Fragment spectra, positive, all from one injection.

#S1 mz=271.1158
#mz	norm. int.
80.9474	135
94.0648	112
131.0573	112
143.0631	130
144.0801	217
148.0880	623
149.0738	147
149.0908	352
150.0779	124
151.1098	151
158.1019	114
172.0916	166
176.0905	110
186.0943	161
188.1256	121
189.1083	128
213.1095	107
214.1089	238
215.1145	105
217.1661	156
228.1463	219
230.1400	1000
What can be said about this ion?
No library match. No confident formula. Small ions: 144.0801 C10H10N+, 94.0648 C6H8N+. tR 778 s.

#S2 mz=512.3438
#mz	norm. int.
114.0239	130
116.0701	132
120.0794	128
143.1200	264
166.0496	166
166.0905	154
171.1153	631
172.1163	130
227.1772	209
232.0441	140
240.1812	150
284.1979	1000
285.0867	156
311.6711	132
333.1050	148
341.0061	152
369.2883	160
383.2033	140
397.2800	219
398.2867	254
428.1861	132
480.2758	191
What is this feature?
Tentative composition C25H46N5O6+. tR 207 s.

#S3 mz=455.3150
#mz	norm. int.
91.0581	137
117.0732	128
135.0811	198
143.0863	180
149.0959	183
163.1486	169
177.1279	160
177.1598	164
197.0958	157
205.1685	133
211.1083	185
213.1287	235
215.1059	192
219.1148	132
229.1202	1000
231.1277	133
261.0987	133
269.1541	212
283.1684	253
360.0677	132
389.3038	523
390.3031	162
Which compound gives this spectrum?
Tentative composition C29H43O4+. tR 480 s.

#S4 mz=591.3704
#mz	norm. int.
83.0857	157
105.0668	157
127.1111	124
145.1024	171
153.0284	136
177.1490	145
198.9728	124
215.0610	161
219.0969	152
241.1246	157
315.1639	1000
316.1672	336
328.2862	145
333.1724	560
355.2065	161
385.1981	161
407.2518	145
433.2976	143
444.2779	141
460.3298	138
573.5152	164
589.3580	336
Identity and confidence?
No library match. No confident formula. Small ions: 83.0857 C6H11+. tR 425 s.

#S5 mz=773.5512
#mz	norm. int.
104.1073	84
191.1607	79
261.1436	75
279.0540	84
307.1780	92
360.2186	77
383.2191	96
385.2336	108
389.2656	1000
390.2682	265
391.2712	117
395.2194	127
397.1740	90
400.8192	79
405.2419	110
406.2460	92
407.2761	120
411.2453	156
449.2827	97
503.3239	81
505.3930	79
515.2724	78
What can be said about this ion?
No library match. No confident formula. Small ions: 104.1073 C5H14NO+. tR 376 s.

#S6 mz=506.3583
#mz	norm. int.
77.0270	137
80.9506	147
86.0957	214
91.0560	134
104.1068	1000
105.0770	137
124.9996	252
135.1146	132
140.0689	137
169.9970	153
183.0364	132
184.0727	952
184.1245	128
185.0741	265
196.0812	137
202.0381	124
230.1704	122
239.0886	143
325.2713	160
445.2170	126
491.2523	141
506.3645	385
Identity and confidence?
Tentative composition C26H53NO6P+. tR 377 s.
Annotated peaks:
77.0270 C5H3N+•
86.0957 C5H12N+
104.1068 C5H14NO+
124.9996 C2H6O4P+
184.0727 C5H15NO4P+
202.0381 C8H11O4P+•
506.3645 precursor

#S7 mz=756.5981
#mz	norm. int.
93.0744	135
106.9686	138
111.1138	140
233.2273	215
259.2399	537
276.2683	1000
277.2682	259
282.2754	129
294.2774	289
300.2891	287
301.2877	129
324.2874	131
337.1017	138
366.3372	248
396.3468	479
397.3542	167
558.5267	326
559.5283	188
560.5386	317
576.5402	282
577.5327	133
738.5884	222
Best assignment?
C43H82NO9+; most likely C43H81NO9 as [M+H]+. No structure assigned. Likely class: Sphingolipids. tR 621 s.
Annotated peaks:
233.2273 C17H29+
276.2683 C19H34N+
300.2891 C18H38NO2+
301.2877 C22H37+
366.3372 C23H44NO2+
396.3468 C24H46NO3+
558.5267 C37H68NO2+
559.5283 C34H71O5+
560.5386 C37H70NO2+
577.5327 C41H69O+
738.5884 C43H80NO8+ (loss of H2O)

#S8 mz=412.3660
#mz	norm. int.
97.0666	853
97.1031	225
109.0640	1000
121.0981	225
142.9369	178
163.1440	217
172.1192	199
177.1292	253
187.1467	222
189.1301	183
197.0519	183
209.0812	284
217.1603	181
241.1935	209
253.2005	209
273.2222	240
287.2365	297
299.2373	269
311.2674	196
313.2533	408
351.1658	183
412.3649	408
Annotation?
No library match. No confident formula. Small ions: 172.1192 C6H14N5O+, 163.1440 C7H19N2O2+. tR 616 s.

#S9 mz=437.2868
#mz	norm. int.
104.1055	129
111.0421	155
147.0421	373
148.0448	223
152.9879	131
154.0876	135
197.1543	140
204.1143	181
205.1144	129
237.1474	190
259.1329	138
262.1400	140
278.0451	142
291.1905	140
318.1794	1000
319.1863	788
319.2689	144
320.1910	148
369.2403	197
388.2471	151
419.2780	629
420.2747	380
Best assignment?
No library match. No confident formula. Mass differences fit H2O to 419.2780. tR 367 s.

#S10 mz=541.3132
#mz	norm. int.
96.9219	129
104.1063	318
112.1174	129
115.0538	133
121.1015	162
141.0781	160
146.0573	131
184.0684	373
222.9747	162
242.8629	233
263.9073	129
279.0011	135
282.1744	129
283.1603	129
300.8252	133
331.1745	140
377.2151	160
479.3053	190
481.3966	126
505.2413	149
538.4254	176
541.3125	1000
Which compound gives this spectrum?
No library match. No confident formula. Small ions: 121.1015 C9H13+, 115.0538 C9H7+, 104.1063 C5H14NO+. Often a marker: 104.1063 (choline); isomers are possible. tR 512 s.

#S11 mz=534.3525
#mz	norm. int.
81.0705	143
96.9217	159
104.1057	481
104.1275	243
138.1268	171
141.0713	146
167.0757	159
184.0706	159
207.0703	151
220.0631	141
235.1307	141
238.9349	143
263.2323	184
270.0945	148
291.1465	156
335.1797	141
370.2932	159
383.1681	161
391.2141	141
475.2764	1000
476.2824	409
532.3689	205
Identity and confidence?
Tentative composition C25H54NNaO7P+. tR 378 s.

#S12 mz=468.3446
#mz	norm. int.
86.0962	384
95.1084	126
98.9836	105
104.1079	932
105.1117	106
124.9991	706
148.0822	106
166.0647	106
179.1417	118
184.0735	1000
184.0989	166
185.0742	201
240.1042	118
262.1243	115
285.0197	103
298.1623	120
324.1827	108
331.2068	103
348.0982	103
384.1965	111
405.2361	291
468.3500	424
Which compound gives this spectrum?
Likely the lipid LPC O-15:0 (C23H50NO6P, [M+H]+). tR 375 s.
Annotated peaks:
86.0962 C5H12N+
98.9836 H4O4P+
104.1079 C5H14NO+
124.9991 C2H6O4P+
184.0735 C5H15NO4P+
468.3500 precursor

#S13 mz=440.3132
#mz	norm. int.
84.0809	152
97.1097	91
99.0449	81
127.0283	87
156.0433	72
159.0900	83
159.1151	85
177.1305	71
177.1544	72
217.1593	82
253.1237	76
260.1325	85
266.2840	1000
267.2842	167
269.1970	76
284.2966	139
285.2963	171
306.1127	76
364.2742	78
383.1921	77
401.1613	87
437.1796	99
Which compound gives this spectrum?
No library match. No confident formula. Small ions: 99.0449 C5H7O2+, 84.0809 C5H10N+. Often a marker: 84.0809 (lysine or pipecolate immonium); isomers are possible. tR 382 s.

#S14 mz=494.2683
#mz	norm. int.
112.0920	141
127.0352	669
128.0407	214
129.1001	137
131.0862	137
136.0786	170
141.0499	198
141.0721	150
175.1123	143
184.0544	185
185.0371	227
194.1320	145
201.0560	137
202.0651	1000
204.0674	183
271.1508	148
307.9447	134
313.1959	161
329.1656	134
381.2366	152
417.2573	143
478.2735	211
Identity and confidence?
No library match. Formula candidates: C25H40N3O5S+ (88% of fragment height). Small ions: 131.0862 C10H11+. tR 244 s.

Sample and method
Organism listed for the study: Porites
MS platform: maXis
Method: maXis QTOF
Dataset: Coral Interface Metabolomics
